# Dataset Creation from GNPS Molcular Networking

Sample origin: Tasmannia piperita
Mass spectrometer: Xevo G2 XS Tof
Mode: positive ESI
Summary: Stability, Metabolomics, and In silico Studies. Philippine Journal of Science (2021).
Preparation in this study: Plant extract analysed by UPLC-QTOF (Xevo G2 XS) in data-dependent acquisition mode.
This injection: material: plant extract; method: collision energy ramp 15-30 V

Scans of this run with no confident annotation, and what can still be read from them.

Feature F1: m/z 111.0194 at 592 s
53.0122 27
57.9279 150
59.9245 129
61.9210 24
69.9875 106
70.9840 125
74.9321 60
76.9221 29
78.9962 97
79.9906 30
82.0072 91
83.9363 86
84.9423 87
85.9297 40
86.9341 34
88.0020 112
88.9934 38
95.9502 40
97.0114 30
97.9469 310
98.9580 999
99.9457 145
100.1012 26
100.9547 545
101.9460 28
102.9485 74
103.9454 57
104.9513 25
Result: Likely inorganic or metal-containing ion. (p = 0.80)

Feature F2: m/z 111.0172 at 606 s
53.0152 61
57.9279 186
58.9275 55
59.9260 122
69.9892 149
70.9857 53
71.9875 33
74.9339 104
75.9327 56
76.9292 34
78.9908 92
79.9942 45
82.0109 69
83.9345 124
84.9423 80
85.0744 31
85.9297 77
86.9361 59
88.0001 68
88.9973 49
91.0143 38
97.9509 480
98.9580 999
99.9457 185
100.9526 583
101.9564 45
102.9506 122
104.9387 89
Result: Likely inorganic or metal-containing ion. (p = 0.80)

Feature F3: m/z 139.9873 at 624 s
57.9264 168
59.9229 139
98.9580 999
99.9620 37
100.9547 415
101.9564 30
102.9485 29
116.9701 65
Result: Likely inorganic or metal-containing ion. (p = 0.80)

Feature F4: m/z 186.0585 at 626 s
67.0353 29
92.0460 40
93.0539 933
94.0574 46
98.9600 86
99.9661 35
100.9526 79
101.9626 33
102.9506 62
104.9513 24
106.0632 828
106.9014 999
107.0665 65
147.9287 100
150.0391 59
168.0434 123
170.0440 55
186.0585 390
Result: Best ion formula, uncertain: C8H12NO2S+. The call may need more than this one scan. Some main peaks are unassigned, so the spectrum may be mixed.

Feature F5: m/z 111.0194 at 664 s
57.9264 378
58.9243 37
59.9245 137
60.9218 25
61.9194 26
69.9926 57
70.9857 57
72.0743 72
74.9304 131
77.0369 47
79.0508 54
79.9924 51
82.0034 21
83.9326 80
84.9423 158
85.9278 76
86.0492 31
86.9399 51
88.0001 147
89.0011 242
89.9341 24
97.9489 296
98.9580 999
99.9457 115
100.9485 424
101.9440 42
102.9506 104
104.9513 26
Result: Likely inorganic or metal-containing ion. (p = 0.80)

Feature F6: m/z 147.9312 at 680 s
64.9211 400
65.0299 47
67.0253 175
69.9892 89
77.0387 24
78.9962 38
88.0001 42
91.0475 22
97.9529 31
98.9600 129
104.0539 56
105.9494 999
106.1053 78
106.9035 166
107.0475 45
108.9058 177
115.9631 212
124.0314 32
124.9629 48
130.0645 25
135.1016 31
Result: Likely inorganic or metal-containing ion. (p = 0.80)

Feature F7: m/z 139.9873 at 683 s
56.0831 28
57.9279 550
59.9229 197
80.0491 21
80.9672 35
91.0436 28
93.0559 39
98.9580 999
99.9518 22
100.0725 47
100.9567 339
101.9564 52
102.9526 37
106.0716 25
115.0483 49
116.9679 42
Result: Likely inorganic or metal-containing ion. (p = 0.80)
